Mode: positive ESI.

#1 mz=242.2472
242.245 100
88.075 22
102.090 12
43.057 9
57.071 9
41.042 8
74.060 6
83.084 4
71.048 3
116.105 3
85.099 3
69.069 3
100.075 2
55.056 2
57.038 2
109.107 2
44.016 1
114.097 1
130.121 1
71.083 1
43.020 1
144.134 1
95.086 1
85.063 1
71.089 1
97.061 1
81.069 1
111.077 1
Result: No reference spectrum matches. No formula scored well. Low-mass fragments fit 88.075 C4H10NO+, 83.084 C6H11+, 74.060 C3H8NO+, 69.069 C5H9+, 57.071 C4H9+, 55.056 C4H7+. Retention 502 s.

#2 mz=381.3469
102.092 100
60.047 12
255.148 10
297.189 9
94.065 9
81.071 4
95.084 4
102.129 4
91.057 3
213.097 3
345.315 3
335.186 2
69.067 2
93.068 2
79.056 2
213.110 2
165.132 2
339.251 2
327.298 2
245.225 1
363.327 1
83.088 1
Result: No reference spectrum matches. Ranked ion formulas (unconfirmed): C23H45N2O2+, score 0.34. Retention 502 s.

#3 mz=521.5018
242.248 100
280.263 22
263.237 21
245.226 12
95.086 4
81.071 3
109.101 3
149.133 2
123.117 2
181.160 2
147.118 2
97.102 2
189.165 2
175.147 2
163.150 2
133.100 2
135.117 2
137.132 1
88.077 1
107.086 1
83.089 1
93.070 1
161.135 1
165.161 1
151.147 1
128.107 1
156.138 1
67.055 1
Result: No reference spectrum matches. Ranked ion formulas (unconfirmed): C33H65N2O2+, score 0.21. Retention 502 s.

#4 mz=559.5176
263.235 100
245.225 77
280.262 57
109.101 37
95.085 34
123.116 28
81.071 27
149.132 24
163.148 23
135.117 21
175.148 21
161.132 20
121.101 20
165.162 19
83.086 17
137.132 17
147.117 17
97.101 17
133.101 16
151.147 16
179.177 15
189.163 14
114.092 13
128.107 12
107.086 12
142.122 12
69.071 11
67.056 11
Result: The ion is C36H67N2O2+. Retention 502 s.
Fragment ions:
- 67.056 C5H7+
- 69.071 C5H9+
- 81.071 C6H9+
- 83.086 C6H11+
- 95.085 C7H11+
- 97.101 C7H13+
- 107.086 C8H11+
- 109.101 C8H13+
- 114.092 C6H12NO+
- 121.101 C9H13+
- 123.116 C9H15+
- 128.107 C7H14NO+
- 133.101 C10H13+
- 135.117 C10H15+
- 137.132 C10H17+
- 142.122 C8H16NO+
- 147.117 C11H15+
- 149.132 C11H17+
- 161.132 C12H17+
- 163.148 C12H19+
- 175.148 C13H19+
- 189.163 C14H21+
- 245.225 C13H29N2O2+
- 280.262 C18H34NO+

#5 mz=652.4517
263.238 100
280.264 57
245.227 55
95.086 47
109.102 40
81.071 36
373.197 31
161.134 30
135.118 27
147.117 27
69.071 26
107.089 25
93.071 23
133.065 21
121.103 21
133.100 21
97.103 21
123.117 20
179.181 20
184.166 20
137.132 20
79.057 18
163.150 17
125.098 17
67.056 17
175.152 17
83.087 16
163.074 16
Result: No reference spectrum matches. Ranked ion formulas (unconfirmed): C33H67NO9P+, score 0.14. Low-mass fragments fit 163.150 C12H19+, 161.134 C12H17+, 147.117 C11H15+, 135.118 C10H15+, 109.102 C8H13+, 97.103 C7H13+, 93.071 C7H9+, 83.087 C6H11+, 81.071 C6H9+, 69.071 C5H9+, 67.056 C5H7+. Retention 503 s.

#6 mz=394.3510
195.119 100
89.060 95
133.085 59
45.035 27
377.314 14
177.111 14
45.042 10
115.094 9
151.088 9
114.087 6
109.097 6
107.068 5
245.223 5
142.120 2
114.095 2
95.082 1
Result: Ion C21H48NO5+, likely [M+NH4]+ of C21H44O5; structure open. Retention 504 s.
Candidates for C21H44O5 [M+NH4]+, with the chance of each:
- 2-[2-[2-(2-tridecoxyethoxy)ethoxy]ethoxy]ethanol, CCCCCCCCCCCCCOCCOCCOCCOCCO: 13%
- 2-[2-[2-(2-tridecan-7-yloxyethoxy)ethoxy]ethoxy]ethanol, CCCCCCC(CCCCCC)OCCOCCOCCOCCO: 6%
- CCCCCCCCCCCC(C)OCCOCCOCCOCCO (in silico): 4%
- other: 77%
Fragment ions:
- 45.035 C2H5O+

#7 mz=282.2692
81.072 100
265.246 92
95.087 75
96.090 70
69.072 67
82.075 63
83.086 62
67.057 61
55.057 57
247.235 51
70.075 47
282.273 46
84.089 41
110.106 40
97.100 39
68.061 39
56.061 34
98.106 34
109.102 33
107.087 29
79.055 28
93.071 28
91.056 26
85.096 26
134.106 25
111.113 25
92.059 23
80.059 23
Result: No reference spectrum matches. No formula scored well. Low-mass fragments fit 79.055 C6H7+. Retention 504 s.

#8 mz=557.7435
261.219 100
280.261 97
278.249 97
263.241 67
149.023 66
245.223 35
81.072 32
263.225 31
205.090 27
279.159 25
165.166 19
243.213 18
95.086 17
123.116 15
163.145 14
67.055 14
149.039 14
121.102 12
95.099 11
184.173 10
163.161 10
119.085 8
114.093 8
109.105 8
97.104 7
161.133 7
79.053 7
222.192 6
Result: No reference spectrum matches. No formula scored well. Low-mass fragments fit 165.166 C12H21+, 161.133 C12H17+, 95.086 C7H11+, 67.055 C5H7+. Retention 504 s.

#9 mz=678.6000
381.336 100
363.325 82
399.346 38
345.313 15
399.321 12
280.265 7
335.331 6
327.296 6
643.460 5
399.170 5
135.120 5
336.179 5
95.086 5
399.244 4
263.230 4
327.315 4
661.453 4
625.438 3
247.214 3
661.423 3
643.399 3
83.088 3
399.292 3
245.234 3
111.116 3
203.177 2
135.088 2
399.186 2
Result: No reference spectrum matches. Ranked ion formulas (unconfirmed): C42H80NO5+, score 0.27. Retention 506 s.

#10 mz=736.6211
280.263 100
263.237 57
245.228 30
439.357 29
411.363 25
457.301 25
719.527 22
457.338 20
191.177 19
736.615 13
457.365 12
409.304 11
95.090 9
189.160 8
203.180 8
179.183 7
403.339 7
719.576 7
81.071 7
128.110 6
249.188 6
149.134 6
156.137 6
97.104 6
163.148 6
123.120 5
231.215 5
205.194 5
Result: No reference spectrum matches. No formula scored well. Low-mass fragments fit 149.134 C11H17+, 81.071 C6H9+. Retention 508 s.

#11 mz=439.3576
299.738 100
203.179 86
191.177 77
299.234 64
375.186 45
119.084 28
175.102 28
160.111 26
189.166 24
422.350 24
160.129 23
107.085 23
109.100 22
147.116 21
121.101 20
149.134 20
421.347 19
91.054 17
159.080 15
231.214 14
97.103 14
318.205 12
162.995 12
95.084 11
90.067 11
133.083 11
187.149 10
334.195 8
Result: The ion is C30H47O2+. Much of the strong signal is not assigned to this ion. Retention 508 s.

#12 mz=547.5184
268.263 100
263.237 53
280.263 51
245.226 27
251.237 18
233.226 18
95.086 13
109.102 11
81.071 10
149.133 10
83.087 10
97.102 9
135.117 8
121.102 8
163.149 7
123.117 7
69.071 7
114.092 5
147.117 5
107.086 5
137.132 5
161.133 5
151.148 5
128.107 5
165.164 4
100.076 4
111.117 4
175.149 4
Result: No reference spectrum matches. Ranked ion formulas (unconfirmed): C35H67N2O2+, score 0.51. If C35H67N2O2+: assigned ions: 280.263 C18H34NO+, 268.263 C17H34NO+, 263.237 C18H31O+, 251.237 C17H31O+, 245.226 C18H29+, 233.226 C17H29+, 165.164 C12H21+, 163.149 C12H19+, 161.133 C12H17+, 151.148 C11H19+, 149.133 C11H17+, 147.117 C11H15+, 137.132 C10H17+, 135.117 C10H15+, 128.107 C7H14NO+, 123.117 C9H15+, 121.102 C9H13+, 114.092 C6H12NO+, 111.117 C8H15+, 109.102 C8H13+, 107.086 C8H11+, 100.076 C5H10NO+, 97.102 C7H13+, 95.086 C7H11+, 83.087 C6H11+, 81.071 C6H9+, 69.071 C5H9+. Retention 508 s.

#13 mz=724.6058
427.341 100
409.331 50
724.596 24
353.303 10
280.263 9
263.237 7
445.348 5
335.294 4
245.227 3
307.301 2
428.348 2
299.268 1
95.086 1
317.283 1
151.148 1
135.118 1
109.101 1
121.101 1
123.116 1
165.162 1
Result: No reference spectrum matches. Ranked ion formulas (unconfirmed): C43H82NO7+, score 0.49. Retention 510 s.

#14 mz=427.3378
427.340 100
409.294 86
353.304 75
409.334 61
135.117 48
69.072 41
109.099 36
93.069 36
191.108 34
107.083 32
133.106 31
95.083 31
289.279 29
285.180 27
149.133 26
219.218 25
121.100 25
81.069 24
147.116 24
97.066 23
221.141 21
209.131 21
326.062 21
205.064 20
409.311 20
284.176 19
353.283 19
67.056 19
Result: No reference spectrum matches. No formula scored well. Low-mass fragments fit 149.133 C11H17+, 67.056 C5H7+. Retention 510 s.

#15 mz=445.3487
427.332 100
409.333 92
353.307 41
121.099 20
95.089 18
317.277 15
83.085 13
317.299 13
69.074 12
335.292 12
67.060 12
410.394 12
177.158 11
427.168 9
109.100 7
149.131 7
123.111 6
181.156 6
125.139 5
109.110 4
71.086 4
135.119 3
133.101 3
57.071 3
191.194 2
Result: The ion is C25H49O6+. A better scan would help confirm this. Retention 510 s.

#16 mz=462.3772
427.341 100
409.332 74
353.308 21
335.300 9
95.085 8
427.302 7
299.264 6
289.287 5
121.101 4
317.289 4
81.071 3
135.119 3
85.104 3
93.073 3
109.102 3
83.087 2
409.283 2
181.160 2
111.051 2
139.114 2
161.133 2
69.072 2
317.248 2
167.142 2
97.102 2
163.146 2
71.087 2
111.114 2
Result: Likely the lipid MG 22:1;O2 (C25H48O6, [M+NH4]+). Retention 510 s.
Fragment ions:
- 95.085 C7H11+
- 121.101 C9H13+
- 353.308 C22H41O3+ (loss of C3H11NO3)
- 409.332 C25H45O4+ (loss of 2 H2O + NH3)
- 427.341 C25H47O5+ (loss of H2O + NH3)

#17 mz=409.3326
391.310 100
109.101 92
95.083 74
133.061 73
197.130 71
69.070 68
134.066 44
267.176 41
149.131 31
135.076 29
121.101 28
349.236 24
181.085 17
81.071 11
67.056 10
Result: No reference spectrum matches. No formula scored well. Low-mass fragments fit 81.071 C6H9+, 69.070 C5H9+. Retention 511 s.

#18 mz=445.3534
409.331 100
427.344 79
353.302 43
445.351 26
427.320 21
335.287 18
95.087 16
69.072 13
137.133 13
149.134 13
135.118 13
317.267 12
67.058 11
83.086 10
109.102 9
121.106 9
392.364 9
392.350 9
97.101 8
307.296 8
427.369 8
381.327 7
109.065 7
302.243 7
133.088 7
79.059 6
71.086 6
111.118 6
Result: A weak lead: MG 22:1;O2, C25H48O6, [M+H]+. Retention 511 s.
Fragment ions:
- 71.086 C5H11+
- 83.086 C6H11+
- 95.087 C7H11+
- 97.101 C7H13+
- 109.065 C7H9O+
- 109.102 C8H13+
- 111.118 C8H15+
- 135.118 C10H15+
- 137.133 C10H17+
- 149.134 C11H17+
- 317.267 C18H37O4+ (loss of C7H12O2)
- 409.331 C25H45O4+ (loss of 2 H2O)
- 427.344 C25H47O5+ (loss of H2O)
- 445.351 C25H49O6+ (precursor)

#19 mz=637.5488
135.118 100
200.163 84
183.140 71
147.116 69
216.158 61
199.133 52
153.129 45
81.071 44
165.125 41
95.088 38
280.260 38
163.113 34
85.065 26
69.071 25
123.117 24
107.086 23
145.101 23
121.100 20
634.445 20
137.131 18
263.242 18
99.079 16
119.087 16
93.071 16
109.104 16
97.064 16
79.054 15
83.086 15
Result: Ion formula probably C38H73N2O5+. A better scan would help confirm this. Retention 511 s.
Fragment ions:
- 69.071 C5H9+
- 79.054 C6H7+
- 81.071 C6H9+
- 83.086 C6H11+
- 85.065 C5H9O+
- 93.071 C7H9+
- 97.064 C6H9O+
- 99.079 C6H11O+
- 107.086 C8H11+
- 119.087 C9H11+
- 121.100 C9H13+
- 123.117 C9H15+
- 135.118 C10H15+
- 145.101 C11H13+
- 147.116 C11H15+
- 163.113 C11H15O+
- 165.125 C6H17N2O3+
- 183.140 C11H19O2+
- 199.133 C11H19O3+
- 216.158 C11H22NO3+

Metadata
Source given for the study: unidentified soil organisms
Mass spectrometer: TripleTOF 5600
Study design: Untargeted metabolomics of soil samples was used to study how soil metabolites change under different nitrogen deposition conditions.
Material: soil
Method: positive mode, TripleTOF 5600
Study: Nitrogen deposition soil samples
Keywords: untargeted soil metabolomics
MassIVE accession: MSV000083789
